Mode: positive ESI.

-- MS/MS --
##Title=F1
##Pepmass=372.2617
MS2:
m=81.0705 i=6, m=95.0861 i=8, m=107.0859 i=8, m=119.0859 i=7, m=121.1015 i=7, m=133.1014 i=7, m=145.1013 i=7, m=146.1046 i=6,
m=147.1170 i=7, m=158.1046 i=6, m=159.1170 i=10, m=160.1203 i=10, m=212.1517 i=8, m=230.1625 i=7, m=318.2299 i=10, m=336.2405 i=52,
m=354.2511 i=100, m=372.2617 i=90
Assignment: The ion is C24H35O3+. The selected precursor is its M+1 isotope peak. Elutes at 4.1 min.

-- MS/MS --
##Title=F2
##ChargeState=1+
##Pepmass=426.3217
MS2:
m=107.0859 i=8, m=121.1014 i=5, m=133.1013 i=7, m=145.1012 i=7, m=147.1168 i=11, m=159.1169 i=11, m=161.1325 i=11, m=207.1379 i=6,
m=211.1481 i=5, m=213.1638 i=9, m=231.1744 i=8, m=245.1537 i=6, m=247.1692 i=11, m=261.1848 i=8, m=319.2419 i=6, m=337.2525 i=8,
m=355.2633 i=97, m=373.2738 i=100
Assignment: [M+NH4]+ of C24H40O5, probably Muricholic acid, CC(CCC(=O)O)C1CCC2C3C(O)C(O)C4CC(O)CCC4(C)C3CCC12C. (p = 0.71). Elutes at 4.2 min.
Peak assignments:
m/z 373.2738 C24H37O3+ (loss of 2 H2O + NH3)
m/z 355.2633 C24H35O2+ (loss of H9NO3)
m/z 337.2525 C24H33O+ (loss of H11NO4)
m/z 231.1744 C16H23O+ (loss of C8H21NO4)
m/z 213.1638 C16H21+
m/z 211.1481 C16H19+
m/z 207.1379 C13H19O2+
m/z 161.1325 C12H17+
m/z 159.1169 C12H15+
m/z 147.1168 C11H15+
m/z 145.1012 C11H13+
m/z 133.1013 C10H13+
m/z 121.1014 C9H13+
m/z 107.0859 C8H11+
Chance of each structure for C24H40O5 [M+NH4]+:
Muricholic acid, CC(CCC(=O)O)C1CCC2C3C(O)C(O)C4CC(O)CCC4(C)C3CCC12C (71%)
CC(CCC(=O)O)C1CCC2C3C(O)CC4CC(O)CCC4(C)C3C(O)CC12C (5%)
none of these (24%)

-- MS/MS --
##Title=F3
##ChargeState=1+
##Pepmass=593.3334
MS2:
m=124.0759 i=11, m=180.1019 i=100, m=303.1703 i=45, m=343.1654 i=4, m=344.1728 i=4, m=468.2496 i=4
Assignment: [M+H]+ of C33H44N4O6, probably Urobilinogen, CCC1=C(C)C(Cc2[nH]c(Cc3[nH]c(CC4NC(=O)C(C)=C4CC)c(C)c3CCC(=O)O)c(CCC(=O)O)c2C)NC1=O. (p = 0.71). Elutes at 4.2 min.
Peak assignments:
m/z 303.1703 C17H23N2O3+
m/z 180.1019 C10H14NO2+
m/z 124.0759 C7H10NO+
Chance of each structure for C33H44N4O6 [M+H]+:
Urobilinogen, CCC1=C(C)C(Cc2[nH]c(Cc3[nH]c(CC4NC(=O)C(C)=C4CC)c(C)c3CCC(=O)O)c(CCC(=O)O)c2C)NC1=O (71%)
CCC1=C(C)C(Cc2[nH]c(Cc3[nH]c(CC4NC(=O)C(CC)=C4C)c(C)c3CCC(=O)O)c(CCC(=O)O)c2C)NC1=O (6%)
none of these (23%)

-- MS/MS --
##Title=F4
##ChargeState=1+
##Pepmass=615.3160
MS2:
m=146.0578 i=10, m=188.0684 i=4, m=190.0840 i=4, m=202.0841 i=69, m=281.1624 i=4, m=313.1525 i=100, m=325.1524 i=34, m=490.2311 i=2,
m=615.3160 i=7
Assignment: [M+Na]+ of C33H44N4O6, probably Urobilinogen, CCC1=C(C)C(Cc2[nH]c(Cc3[nH]c(CC4NC(=O)C(C)=C4CC)c(C)c3CCC(=O)O)c(CCC(=O)O)c2C)NC1=O. (p = 0.74). Elutes at 4.2 min.
Peak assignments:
m/z 615.3160 C33H44N4NaO6+ (precursor)
m/z 202.0841 C10H13NNaO2+
m/z 190.0840 C9H13NNaO2+
m/z 146.0578 C7H9NNaO+
Chance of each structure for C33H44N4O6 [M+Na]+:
Urobilinogen, CCC1=C(C)C(Cc2[nH]c(Cc3[nH]c(CC4NC(=O)C(C)=C4CC)c(C)c3CCC(=O)O)c(CCC(=O)O)c2C)NC1=O (74%)
CCC1=C(C)C(Cc2[nH]c(Cc3[nH]c(CC4NC(=O)C(CC)=C4C)c(C)c3CCC(=O)O)c(CCC(=O)O)c2C)NC1=O (8%)
none of these (18%)

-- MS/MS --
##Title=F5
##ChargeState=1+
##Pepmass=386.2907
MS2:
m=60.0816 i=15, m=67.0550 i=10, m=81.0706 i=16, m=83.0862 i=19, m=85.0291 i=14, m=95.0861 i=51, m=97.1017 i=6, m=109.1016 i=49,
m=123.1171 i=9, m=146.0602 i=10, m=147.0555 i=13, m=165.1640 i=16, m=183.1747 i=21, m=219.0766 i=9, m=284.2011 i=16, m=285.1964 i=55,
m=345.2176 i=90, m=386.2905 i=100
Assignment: Ion C21H40NO5+, likely [M+H]+ of C21H39NO5; structure open. This scan alone may not settle the call. (p = 0.77). Elutes at 4.3 min.
Peak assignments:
m/z 386.2905 C21H40NO5+ (precursor)
m/z 284.2011 C19H26NO+ (loss of C2H14O4)
m/z 183.1747 C12H23O+
m/z 165.1640 C12H21+
m/z 146.0602 C9H8NO+
m/z 123.1171 C9H15+
m/z 109.1016 C8H13+
m/z 97.1017 C7H13+
m/z 95.0861 C7H11+
m/z 85.0291 C4H5O2+
m/z 83.0862 C6H11+
m/z 81.0706 C6H9+
m/z 67.0550 C5H7+
m/z 60.0816 C3H10N+

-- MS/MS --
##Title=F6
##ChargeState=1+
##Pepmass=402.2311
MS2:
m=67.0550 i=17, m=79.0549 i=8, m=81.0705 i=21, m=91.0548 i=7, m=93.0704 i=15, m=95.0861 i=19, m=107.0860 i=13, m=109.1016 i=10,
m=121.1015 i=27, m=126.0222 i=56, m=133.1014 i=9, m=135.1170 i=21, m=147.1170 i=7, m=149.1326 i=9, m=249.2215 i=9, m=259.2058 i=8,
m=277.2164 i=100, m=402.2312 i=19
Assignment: Tentatively the lipid FA 18:3;O amide of taurine (C20H35NO5S, [M+H]+). (p = 0.62). Elutes at 4.5 min.
Peak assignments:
m/z 402.2312 C20H36NO5S+ (precursor)
m/z 277.2164 C18H29O2+ (loss of C2H7NO3S)
m/z 259.2058 C18H27O+ (loss of C2H9NO4S)
m/z 249.2215 C17H29O+ (loss of C3H7NO4S)
m/z 149.1326 C11H17+
m/z 147.1170 C11H15+
m/z 135.1170 C10H15+
m/z 133.1014 C10H13+
m/z 126.0222 C2H8NO3S+
m/z 121.1015 C9H13+
m/z 109.1016 C8H13+
m/z 107.0860 C8H11+
m/z 95.0861 C7H11+
m/z 93.0704 C7H9+
m/z 91.0548 C7H7+
m/z 81.0705 C6H9+
m/z 79.0549 C6H7+
m/z 67.0550 C5H7+

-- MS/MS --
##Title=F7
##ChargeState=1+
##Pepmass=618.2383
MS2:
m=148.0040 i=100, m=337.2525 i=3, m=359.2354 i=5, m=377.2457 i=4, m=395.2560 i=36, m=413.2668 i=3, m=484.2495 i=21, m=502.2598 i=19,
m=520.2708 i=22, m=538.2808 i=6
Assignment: [M+Na]+ of C26H45NO10S2; a weak lead is 3-Sulfocholyltaurine, CC(CCC(=O)NCCS(=O)(=O)O)C1CCC2C3C(O)CC4CC(OS(=O)(=O)O)CCC4(C)C3CC(O)C12C or something close to it. (p = 0.52). Elutes at 4.5 min.
Peak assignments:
m/z 538.2808 C26H45NNaO7S+ (loss of SO3)
m/z 520.2708 C26H43NNaO6S+ (loss of H2O4S)
m/z 484.2495 C25H40O7S+•
Chance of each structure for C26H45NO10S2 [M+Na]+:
3-Sulfocholyltaurine, CC(CCC(=O)NCCS(=O)(=O)O)C1CCC2C3C(O)CC4CC(OS(=O)(=O)O)CCC4(C)C3CC(O)C12C (14%)
CC(CCC(=O)NCCS(=O)(=O)O)C1CCC2C3C(OS(=O)(=O)O)CC4CC(O)CCC4(C)C3CC(O)C12C (9%)
CC(CCC(=O)NCCS(=O)(=O)O)C1CCC2C3C(OS(=O)(=O)O)C(O)C4CC(O)CCC4(C)C3CCC12C (7%)
none of these (70%)

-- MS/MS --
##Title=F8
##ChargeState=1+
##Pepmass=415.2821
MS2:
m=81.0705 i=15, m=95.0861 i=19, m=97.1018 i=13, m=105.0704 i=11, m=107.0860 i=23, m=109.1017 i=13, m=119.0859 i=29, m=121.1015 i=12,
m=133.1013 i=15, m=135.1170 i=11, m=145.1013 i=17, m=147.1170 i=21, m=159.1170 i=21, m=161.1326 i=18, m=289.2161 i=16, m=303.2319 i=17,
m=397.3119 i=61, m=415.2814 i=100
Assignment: The ion is C24H40NaO4+. (p = 1.00). Elutes at 4.5 min.
Peak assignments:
m/z 415.2814 C24H40NaO4+ (precursor)
m/z 303.2319 C20H31O2+ (loss of C4H9NaO2)
m/z 289.2161 C19H29O2+ (loss of C5H11NaO2)
m/z 161.1326 C12H17+
m/z 159.1170 C12H15+
m/z 147.1170 C11H15+
m/z 145.1013 C11H13+
m/z 135.1170 C10H15+
m/z 133.1013 C10H13+
m/z 121.1015 C9H13+
m/z 119.0859 C9H11+
m/z 109.1017 C8H13+
m/z 107.0860 C8H11+
m/z 105.0704 C8H9+
m/z 97.1018 C7H13+
m/z 95.0861 C7H11+
m/z 81.0705 C6H9+

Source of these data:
Sample origin: Mus musculus
MS platform: Q Exactive
Sample: genotype: ApoE knockout; treatment: spike-in Trp-CDCA; material: feces; dose: 0.3 uM
Data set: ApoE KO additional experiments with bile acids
